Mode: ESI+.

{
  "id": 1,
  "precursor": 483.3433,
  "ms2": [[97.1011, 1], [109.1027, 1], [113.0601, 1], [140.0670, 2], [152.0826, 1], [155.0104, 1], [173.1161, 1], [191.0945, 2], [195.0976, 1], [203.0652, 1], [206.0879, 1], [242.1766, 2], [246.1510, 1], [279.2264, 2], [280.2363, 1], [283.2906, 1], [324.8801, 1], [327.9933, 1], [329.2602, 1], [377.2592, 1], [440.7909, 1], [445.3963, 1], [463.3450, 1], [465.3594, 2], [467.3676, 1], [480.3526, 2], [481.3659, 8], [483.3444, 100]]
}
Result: By mass alone: 113.0601 C6H9O2+, 97.1011 C7H13+. No confident formula. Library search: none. Observed at 637 s.

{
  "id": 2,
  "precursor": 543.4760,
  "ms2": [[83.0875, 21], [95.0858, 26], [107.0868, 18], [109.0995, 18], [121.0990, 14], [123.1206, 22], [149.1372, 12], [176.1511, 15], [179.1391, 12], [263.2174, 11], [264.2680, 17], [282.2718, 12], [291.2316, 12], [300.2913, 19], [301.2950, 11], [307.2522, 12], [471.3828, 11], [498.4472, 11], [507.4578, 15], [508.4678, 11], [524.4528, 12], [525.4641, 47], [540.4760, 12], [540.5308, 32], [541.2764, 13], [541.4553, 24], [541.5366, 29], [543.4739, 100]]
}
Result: Neutral losses: H2O to 525.4641, 2 H2O to 507.4578. Peaks explained: 525.4641 C36H61O2+, 95.0858 C7H11+. Ion formula probably C36H63O3+. Some main peaks are unassigned, so the spectrum may be mixed. Observed at 804 s.

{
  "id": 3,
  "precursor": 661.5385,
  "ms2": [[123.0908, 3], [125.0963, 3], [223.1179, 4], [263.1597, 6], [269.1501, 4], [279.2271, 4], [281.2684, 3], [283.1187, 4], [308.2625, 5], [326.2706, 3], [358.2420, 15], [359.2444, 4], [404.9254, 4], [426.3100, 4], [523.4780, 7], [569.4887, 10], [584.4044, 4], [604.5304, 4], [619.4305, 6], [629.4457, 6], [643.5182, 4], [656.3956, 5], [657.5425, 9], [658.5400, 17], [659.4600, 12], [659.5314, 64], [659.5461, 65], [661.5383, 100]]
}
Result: Ion formula probably C41H73O6+. A better scan would help confirm this. Some main peaks are unassigned, so the spectrum may be mixed. Observed at 807 s.

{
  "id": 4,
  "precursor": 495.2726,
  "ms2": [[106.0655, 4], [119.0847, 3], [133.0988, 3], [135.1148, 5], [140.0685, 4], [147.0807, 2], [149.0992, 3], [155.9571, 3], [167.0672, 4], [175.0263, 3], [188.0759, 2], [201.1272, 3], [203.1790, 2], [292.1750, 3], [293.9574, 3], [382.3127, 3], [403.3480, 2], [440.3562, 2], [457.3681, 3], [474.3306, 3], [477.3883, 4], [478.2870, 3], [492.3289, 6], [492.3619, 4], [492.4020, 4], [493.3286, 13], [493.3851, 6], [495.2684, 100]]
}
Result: By mass alone: 119.0847 C9H11+, 106.0655 C7H8N+. No confident formula. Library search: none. Observed at 619 s.

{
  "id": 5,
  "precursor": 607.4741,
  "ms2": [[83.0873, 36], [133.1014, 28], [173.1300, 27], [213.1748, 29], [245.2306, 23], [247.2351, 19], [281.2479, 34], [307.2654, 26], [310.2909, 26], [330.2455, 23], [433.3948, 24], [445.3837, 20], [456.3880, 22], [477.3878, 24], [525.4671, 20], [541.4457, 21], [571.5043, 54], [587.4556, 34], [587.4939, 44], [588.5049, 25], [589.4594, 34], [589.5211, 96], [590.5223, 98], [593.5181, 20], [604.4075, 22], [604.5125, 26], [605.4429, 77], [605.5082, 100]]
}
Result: By mass alone: 133.1014 C10H13+. No confident formula. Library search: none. Observed at 797 s.

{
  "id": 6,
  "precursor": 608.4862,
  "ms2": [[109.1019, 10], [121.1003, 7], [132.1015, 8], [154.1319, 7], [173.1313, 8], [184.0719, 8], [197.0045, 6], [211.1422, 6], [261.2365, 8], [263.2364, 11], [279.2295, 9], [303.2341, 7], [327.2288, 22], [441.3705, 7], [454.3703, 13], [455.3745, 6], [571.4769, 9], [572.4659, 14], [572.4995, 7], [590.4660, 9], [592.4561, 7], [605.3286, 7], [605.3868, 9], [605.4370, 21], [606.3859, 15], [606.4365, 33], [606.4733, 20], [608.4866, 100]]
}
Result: Neutral losses: 2 H2O to 572.4659. By mass alone: 121.1003 C9H13+, 109.1019 C8H13+. No confident formula. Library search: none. Observed at 638 s.

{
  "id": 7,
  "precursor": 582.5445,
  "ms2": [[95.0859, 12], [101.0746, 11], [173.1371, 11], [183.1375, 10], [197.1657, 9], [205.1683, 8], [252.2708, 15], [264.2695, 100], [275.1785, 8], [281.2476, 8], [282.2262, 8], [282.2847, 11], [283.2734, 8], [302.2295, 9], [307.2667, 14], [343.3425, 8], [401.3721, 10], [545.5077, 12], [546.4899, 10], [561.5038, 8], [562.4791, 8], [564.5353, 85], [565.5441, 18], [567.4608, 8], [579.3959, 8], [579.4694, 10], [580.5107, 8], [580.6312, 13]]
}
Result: Neutral losses: H2O to 564.5353. Peaks explained: 564.5353 C36H70NO3+, 264.2695 C18H34N+, 183.1375 C11H19O2+, 95.0859 C7H11+. Probably Cer 36:1;O3, C36H71NO4, as [M+H]+. Confidence 0.75. Observed at 743 s.

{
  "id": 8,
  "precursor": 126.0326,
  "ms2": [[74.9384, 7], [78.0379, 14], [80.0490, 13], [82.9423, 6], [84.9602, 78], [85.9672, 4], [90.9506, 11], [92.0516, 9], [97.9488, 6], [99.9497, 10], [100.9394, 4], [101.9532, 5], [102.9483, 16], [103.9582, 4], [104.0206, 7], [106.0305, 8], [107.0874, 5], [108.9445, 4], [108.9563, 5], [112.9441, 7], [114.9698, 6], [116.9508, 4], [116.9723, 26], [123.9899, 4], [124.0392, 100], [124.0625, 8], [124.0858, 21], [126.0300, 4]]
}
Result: No confident formula. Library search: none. Observed at 899 s.

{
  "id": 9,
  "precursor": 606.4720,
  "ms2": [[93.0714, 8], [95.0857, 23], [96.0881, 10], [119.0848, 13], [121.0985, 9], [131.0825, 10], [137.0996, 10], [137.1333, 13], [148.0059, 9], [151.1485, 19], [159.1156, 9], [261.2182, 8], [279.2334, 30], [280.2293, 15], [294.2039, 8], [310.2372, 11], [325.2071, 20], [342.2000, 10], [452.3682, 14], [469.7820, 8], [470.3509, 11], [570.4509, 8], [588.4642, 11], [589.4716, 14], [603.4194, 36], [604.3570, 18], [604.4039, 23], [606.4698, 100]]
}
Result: Neutral losses: H2O to 588.4642, 2 H2O to 570.4509. By mass alone: 151.1485 C11H19+, 119.0848 C9H11+, 95.0857 C7H11+. No confident formula. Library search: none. Observed at 601 s.

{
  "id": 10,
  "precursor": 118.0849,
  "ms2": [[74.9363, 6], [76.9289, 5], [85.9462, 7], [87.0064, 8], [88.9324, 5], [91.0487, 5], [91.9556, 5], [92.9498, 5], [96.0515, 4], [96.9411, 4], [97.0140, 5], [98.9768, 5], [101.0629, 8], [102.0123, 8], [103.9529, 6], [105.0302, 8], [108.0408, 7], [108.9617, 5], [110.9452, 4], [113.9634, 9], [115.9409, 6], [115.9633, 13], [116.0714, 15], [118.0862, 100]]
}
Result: Ion formula probably C5H12NO2+. A better scan would help confirm this. Observed at 900 s.

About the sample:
Organism: Mus musculus
Mass spectrometer: maXis
Antibiotics: none
Extract: ethanol-water (9:1)
Method: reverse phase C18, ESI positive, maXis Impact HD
Treatment: high-fat diet
Time: 6 months
Health: T1d, NASH driven HCC
Strain: C57Bl/6
Material: feces
Project: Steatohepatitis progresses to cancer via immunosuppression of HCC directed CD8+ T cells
